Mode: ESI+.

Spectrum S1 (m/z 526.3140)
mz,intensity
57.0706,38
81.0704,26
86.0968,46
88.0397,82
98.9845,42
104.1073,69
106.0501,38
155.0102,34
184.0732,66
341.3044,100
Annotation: A weak lead: LPS 18:0, C24H48NO9P, [M+H]+. This scan alone may not settle the call. (p = 0.63). Elutes at 169 s.
Peak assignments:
57.0706 = C4H9+
81.0704 = C6H9+
86.0968 = C5H12N+
88.0397 = C3H6NO2+
98.9845 = H4O4P+
104.1073 = C5H14NO+
106.0501 = C3H8NO3+
155.0102 = C3H8O5P+
184.0732 = C5H15NO4P+
341.3044 = C21H41O3+ (C3H8NO6P lost)

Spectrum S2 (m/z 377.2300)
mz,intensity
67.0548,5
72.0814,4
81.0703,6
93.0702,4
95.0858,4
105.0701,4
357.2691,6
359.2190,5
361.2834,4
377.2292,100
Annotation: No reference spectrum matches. No confident formula. Losses from the precursor: H2O to 359.2190. By mass alone: 105.0701 C8H9+, 95.0858 C7H11+, 93.0702 C7H9+, 81.0703 C6H9+, 72.0814 C4H10N+, 67.0548 C5H7+. Elutes at 160 s.

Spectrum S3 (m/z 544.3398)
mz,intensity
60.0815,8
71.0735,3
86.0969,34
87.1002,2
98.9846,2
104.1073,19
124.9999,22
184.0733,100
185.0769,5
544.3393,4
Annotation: Tentative composition C26H52NNaO7P+. Another ion of the same compound would help confirm this. (p = 0.89). Elutes at 173 s.
Peak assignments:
60.0815 = C3H10N+
86.0969 = C5H12N+
104.1073 = C5H14NO+
544.3393 = C26H52NNaO7P+ (precursor)

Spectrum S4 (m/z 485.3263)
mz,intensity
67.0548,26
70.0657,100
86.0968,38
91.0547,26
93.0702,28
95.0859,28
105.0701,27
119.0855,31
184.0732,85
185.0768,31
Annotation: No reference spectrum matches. No confident formula. By mass alone: 119.0855 C9H11+, 105.0701 C8H9+, 95.0859 C7H11+, 93.0702 C7H9+, 91.0547 C7H7+, 86.0968 C5H12N+, 70.0657 C4H8N+, 67.0548 C5H7+. Elutes at 171 s.

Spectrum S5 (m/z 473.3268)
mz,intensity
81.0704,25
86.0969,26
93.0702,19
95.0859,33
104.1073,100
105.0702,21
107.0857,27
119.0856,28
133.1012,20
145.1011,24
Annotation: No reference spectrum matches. No confident formula. By mass alone: 145.1011 C11H13+, 133.1012 C10H13+, 119.0856 C9H11+, 107.0857 C8H11+, 105.0702 C8H9+, 104.1073 C5H14NO+, 95.0859 C7H11+, 93.0702 C7H9+, 86.0969 C5H12N+, 81.0704 C6H9+. Elutes at 162 s.

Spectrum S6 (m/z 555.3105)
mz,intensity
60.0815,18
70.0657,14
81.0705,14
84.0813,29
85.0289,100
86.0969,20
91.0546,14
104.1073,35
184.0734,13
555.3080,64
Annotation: Tentative composition C26H48N2NaO7S+. Another ion of the same compound would help confirm this. (p = 0.68). Elutes at 161 s.
Peak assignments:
60.0815 = C3H10N+
70.0657 = C4H8N+
81.0705 = C6H9+
84.0813 = C5H10N+
85.0289 = C4H5O2+
86.0969 = C5H12N+
91.0546 = C7H7+
104.1073 = C5H14NO+
555.3080 = C26H48N2NaO7S+ (precursor)

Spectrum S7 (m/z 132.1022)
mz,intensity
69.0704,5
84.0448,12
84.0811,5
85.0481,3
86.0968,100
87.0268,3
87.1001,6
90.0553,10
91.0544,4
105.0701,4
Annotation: Tentatively Leucine, CC(C)CC(N)C(=O)O or a related isomer (C6H13NO2, [M+H]+). Class: Carboxylic acids and derivatives. (p = 0.65). Elutes at 162 s.
Chance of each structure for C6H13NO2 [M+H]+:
Leucine, CC(C)CC(N)C(=O)O: 0.65
Isoleucine, CCC(C)C(N)C(=O)O: 0.05
none of these: 0.30
Peak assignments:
69.0704 = C5H9+ (CH5NO2 lost)
84.0448 = C4H6NO+ (C2H8O lost)
84.0811 = C5H10N+ (CH4O2 lost)
86.0968 = C5H12N+ (CH2O2 lost)
90.0553 = C3H8NO2+ (C3H6 lost)

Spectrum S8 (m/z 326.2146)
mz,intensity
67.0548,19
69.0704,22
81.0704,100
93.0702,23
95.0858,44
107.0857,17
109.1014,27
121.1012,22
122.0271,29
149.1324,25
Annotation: Tentatively S-farnesylcysteine, CC(C)=CCCC(C)=CCCC(C)=CCSCC(N)C(=O)O (C18H31NO2S, [M+H]+). (p = 0.69). Elutes at 166 s.
Chance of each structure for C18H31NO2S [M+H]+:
S-farnesylcysteine, CC(C)=CCCC(C)=CCCC(C)=CCSCC(N)C(=O)O: 0.69
CC(C)=CCCC(C)=CCCC(C)=CCNC(CS)C(=O)O: 0.08
none of these: 0.23
Peak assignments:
67.0548 = C5H7+
69.0704 = C5H9+
81.0704 = C6H9+
93.0702 = C7H9+
95.0858 = C7H11+
107.0857 = C8H11+
109.1014 = C8H13+
121.1012 = C9H13+
122.0271 = C3H8NO2S+
149.1324 = C11H17+ (C7H15NO2S lost)

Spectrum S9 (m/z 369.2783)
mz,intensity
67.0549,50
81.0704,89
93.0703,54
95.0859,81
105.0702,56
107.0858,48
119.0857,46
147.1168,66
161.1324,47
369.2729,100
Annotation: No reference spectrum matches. No confident formula. By mass alone: 161.1324 C12H17+, 147.1168 C11H15+, 119.0857 C9H11+, 107.0858 C8H11+, 105.0702 C8H9+, 95.0859 C7H11+, 93.0703 C7H9+, 81.0704 C6H9+, 67.0549 C5H7+. Elutes at 168 s.

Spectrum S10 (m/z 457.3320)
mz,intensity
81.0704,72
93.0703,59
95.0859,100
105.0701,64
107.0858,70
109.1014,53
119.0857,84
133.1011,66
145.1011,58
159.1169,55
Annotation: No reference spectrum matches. No confident formula. By mass alone: 159.1169 C12H15+, 145.1011 C11H13+, 133.1011 C10H13+, 119.0857 C9H11+, 109.1014 C8H13+, 107.0858 C8H11+, 105.0701 C8H9+, 95.0859 C7H11+, 93.0703 C7H9+, 81.0704 C6H9+. Elutes at 162 s.

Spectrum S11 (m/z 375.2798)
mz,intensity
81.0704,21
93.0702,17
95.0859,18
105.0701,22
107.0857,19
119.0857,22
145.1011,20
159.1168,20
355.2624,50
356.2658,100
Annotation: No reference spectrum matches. No confident formula. By mass alone: 159.1168 C12H15+, 145.1011 C11H13+, 119.0857 C9H11+, 107.0857 C8H11+, 105.0701 C8H9+, 95.0859 C7H11+, 93.0702 C7H9+, 81.0704 C6H9+. Elutes at 164 s.

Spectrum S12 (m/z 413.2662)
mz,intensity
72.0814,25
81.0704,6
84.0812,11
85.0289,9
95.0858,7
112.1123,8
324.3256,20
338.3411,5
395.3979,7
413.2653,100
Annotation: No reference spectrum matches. No confident formula. By mass alone: 112.1123 C7H14N+, 95.0858 C7H11+, 85.0289 C4H5O2+, 84.0812 C5H10N+, 81.0704 C6H9+, 72.0814 C4H10N+. Elutes at 168 s.

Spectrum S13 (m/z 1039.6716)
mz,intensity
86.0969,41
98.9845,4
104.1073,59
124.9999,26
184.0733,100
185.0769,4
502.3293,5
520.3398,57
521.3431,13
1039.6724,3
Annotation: Tentative composition C52H101N2O14P2+. Class: Glycerophospholipids. (p = 0.84). Elutes at 173 s.
Peak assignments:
86.0969 = C5H12N+
104.1073 = C5H14NO+
124.9999 = C2H6O4P+
184.0733 = C5H15NO4P+
502.3293 = C26H49NO6P+
1039.6724 = C52H101N2O14P2+ (precursor)

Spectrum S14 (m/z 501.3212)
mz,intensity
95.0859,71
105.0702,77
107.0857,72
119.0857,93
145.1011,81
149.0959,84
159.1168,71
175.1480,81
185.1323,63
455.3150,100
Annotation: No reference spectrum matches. No confident formula. Losses from the precursor: CH2O2 to 455.3150. By mass alone: 159.1168 C12H15+, 145.1011 C11H13+, 119.0857 C9H11+, 107.0857 C8H11+, 105.0702 C8H9+, 95.0859 C7H11+. Elutes at 166 s.

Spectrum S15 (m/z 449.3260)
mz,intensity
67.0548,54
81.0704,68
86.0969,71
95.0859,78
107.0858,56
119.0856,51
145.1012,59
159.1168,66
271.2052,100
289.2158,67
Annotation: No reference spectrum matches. No confident formula. By mass alone: 159.1168 C12H15+, 145.1012 C11H13+, 119.0856 C9H11+, 107.0858 C8H11+, 95.0859 C7H11+, 86.0969 C5H12N+, 81.0704 C6H9+, 67.0548 C5H7+. Elutes at 168 s.

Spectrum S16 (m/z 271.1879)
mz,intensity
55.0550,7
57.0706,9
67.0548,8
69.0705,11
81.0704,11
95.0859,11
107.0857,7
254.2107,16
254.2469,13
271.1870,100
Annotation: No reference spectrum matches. No confident formula. By mass alone: 69.0705 C5H9+, 67.0548 C5H7+, 57.0706 C4H9+, 55.0550 C4H7+. Elutes at 165 s.

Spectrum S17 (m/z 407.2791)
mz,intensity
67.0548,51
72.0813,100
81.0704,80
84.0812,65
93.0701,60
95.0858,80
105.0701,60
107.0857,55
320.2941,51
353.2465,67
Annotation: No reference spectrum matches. No confident formula. By mass alone: 107.0857 C8H11+, 105.0701 C8H9+, 95.0858 C7H11+, 93.0701 C7H9+, 84.0812 C5H10N+, 81.0704 C6H9+, 72.0813 C4H10N+, 67.0548 C5H7+. Elutes at 164 s.

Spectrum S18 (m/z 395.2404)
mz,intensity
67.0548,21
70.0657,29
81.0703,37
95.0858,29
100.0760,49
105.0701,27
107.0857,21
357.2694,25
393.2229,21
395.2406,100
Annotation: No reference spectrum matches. No confident formula. By mass alone: 107.0857 C8H11+, 105.0701 C8H9+, 100.0760 C5H10NO+, 95.0858 C7H11+, 81.0703 C6H9+, 70.0657 C4H8N+, 67.0548 C5H7+. Elutes at 160 s.

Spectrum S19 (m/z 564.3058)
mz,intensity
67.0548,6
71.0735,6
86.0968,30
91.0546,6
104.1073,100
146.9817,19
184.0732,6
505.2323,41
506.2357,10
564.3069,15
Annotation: A weak lead: LPC 20:5, C28H48NO7P, [M+Na]+. (p = 0.66). Elutes at 170 s.
Peak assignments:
67.0548 = C5H7+
86.0968 = C5H12N+
91.0546 = C7H7+
104.1073 = C5H14NO+
146.9817 = C2H5NaO4P+
505.2323 = C25H39NaO7P+ (C3H9N lost)
564.3069 = C28H48NNaO7P+ (precursor)

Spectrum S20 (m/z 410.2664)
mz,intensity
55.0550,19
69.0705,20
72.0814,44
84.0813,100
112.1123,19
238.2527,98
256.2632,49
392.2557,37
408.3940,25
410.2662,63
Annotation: Probably LPE O-14:1, C19H40NO6P, as [M+H]+. (p = 0.86). Elutes at 171 s.
Peak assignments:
55.0550 = C4H7+
69.0705 = C5H9+
72.0814 = C4H10N+
84.0813 = C5H10N+
112.1123 = C7H14N+
238.2527 = C16H32N+ (C3H9O6P lost)
256.2632 = C16H34NO+ (C3H7O5P lost)
392.2557 = C19H39NO5P+ (H2O lost)
410.2662 = C19H41NO6P+ (precursor)

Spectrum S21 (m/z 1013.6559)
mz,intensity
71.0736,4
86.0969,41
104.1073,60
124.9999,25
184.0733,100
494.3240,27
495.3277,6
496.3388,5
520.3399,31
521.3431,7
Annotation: Probably LPC 16:0, C24H50NO7P, as [2M+Na]+. Another ion of the same compound would help confirm this. (p = 0.75). Elutes at 173 s.
Peak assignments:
86.0969 = C5H12N+
104.1073 = C5H14NO+

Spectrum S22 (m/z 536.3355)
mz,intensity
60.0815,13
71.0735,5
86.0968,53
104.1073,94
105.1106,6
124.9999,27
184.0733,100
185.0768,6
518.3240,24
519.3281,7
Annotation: Ion C26H51NO8P+, likely [M+H]+ of C26H50NO8P; structure open. Class: Glycerophospholipids. (p = 0.97). Elutes at 162 s.
Peak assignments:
60.0815 = C3H10N+
86.0968 = C5H12N+
104.1073 = C5H14NO+
124.9999 = C2H6O4P+
184.0733 = C5H15NO4P+
518.3240 = C26H49NO7P+ (H2O lost)

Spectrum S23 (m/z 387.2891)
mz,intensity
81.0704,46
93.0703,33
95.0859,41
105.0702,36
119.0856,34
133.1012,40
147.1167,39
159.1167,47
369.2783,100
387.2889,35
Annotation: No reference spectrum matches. No confident formula. Losses from the precursor: H2O to 369.2783. By mass alone: 159.1167 C12H15+, 147.1167 C11H15+, 133.1012 C10H13+, 119.0856 C9H11+, 105.0702 C8H9+, 95.0859 C7H11+, 93.0703 C7H9+, 81.0704 C6H9+. Elutes at 167 s.

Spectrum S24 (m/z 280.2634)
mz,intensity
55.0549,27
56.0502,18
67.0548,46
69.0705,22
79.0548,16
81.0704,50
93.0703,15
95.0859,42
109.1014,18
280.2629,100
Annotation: A weak lead: SPB 18:2;O2, C18H35NO2, [M+H-H2O]+. (p = 0.67). Elutes at 167 s.
Peak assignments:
55.0549 = C4H7+
56.0502 = C3H6N+
67.0548 = C5H7+
69.0705 = C5H9+
79.0548 = C6H7+
81.0704 = C6H9+ (C12H25NO lost)
93.0703 = C7H9+ (C11H25NO lost)
95.0859 = C7H11+ (C11H23NO lost)
109.1014 = C8H13+ (C10H21NO lost)
280.2629 = C18H34NO+ (precursor)

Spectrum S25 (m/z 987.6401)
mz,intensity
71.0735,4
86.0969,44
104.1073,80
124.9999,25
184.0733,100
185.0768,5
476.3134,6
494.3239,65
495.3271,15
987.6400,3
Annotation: Tentative composition C48H97N2O14P2+. (p = 0.88). Elutes at 172 s.
Peak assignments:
86.0969 = C5H12N+
104.1073 = C5H14NO+
124.9999 = C2H6O4P+
184.0733 = C5H15NO4P+
476.3134 = C24H47NO6P+
987.6400 = C48H97N2O14P2+ (precursor)

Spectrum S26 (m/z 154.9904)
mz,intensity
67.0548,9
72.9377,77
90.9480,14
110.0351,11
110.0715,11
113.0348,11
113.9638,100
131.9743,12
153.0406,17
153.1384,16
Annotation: Likely iron adduct ion: FeC4H7N2O+. (p = 0.94). Elutes at 161 s.

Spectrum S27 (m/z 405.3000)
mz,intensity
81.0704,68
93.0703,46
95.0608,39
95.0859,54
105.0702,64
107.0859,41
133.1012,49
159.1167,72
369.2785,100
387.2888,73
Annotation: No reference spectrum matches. No confident formula. Losses from the precursor: H2O to 387.2888, 2 H2O to 369.2785. By mass alone: 159.1167 C12H15+, 133.1012 C10H13+, 107.0859 C8H11+, 105.0702 C8H9+, 95.0859 C7H11+, 95.0608 C5H7N2+, 93.0703 C7H9+, 81.0704 C6H9+. Elutes at 170 s.

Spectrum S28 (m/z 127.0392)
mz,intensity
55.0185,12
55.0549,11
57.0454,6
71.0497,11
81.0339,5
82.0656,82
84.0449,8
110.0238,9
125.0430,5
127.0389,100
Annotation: Tentative composition C6H7O3+. Elutes at 163 s.

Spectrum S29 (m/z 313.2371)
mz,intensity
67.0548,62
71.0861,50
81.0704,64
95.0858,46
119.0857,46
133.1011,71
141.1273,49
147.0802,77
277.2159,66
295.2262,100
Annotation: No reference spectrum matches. No confident formula. Losses from the precursor: H2O to 295.2262, 2 H2O to 277.2159. By mass alone: 95.0858 C7H11+, 81.0704 C6H9+, 71.0861 C5H11+, 67.0548 C5H7+. Elutes at 163 s.

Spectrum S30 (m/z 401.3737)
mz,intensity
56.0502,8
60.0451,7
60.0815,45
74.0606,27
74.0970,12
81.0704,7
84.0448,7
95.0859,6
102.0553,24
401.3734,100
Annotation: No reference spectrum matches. Ranked ion formulas (unconfirmed): C23H49N2O3+, score 0.64. The first would be C23H48N2O3 as [M+H]+. Assuming C23H49N2O3+: main product ions: 102.0553 C4H8NO2+, 95.0859 C7H11+, 84.0448 C4H6NO+, 81.0704 C6H9+, 74.0970 C4H12N+, 74.0606 C3H8NO+, 60.0815 C3H10N+, 60.0451 C2H6NO+, 56.0502 C3H6N+. Elutes at 170 s.

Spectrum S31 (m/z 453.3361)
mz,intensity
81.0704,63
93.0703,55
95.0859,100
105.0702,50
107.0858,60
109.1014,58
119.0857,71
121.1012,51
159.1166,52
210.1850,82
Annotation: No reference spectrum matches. No confident formula. By mass alone: 159.1166 C12H15+, 121.1012 C9H13+, 119.0857 C9H11+, 109.1014 C8H13+, 107.0858 C8H11+, 105.0702 C8H9+, 95.0859 C7H11+, 93.0703 C7H9+, 81.0704 C6H9+. Elutes at 166 s.

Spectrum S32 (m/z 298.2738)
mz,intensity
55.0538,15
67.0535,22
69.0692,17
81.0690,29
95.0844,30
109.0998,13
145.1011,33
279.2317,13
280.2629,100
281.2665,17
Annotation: A weak lead: SPB 18:2;O2, C18H35NO2, [M+H]+. This scan alone may not settle the call. (p = 0.56). Elutes at 167 s.
Peak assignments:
55.0538 = C4H7+
67.0535 = C5H7+
69.0692 = C5H9+
145.1011 = C11H13+ (C7H23NO2 lost)
280.2629 = C18H34NO+ (H2O lost)

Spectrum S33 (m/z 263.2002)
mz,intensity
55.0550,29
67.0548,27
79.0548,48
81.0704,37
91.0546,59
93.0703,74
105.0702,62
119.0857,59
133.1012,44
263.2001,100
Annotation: A weak lead: FA 17:3;O, C17H28O3, [M+H-H2O]+. (p = 0.69). Elutes at 173 s.
Peak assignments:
55.0550 = C4H7+
67.0548 = C5H7+ (C12H20O2 lost)
79.0548 = C6H7+ (C11H20O2 lost)
81.0704 = C6H9+ (C11H18O2 lost)
91.0546 = C7H7+ (C10H20O2 lost)
93.0703 = C7H9+ (C10H18O2 lost)
105.0702 = C8H9+ (C9H18O2 lost)
119.0857 = C9H11+ (C8H16O2 lost)
133.1012 = C10H13+ (C7H14O2 lost)
263.2001 = C17H27O2+ (precursor)

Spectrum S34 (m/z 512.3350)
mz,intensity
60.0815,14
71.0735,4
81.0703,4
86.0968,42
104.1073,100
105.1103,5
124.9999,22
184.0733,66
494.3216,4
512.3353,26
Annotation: A weak lead: LPC 16:0;O, C24H50NO8P, [M+H]+. (p = 0.97). Elutes at 171 s.
Peak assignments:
60.0815 = C3H10N+
86.0968 = C5H12N+
104.1073 = C5H14NO+
124.9999 = C2H6O4P+
184.0733 = C5H15NO4P+
512.3353 = C24H51NO8P+ (precursor)

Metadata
Source: Mus musculus
MS platform: Q Exactive Plus
Preparation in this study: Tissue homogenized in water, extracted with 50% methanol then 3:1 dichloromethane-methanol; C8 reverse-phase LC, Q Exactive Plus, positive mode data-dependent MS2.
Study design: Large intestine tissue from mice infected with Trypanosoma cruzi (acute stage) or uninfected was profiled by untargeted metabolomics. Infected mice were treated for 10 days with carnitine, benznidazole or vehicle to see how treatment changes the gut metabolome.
Treatment: carnitine
Material: large intestine tissue
Health: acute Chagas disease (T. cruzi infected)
Intestine segment position: A
Time: 10 days of treatment
Study: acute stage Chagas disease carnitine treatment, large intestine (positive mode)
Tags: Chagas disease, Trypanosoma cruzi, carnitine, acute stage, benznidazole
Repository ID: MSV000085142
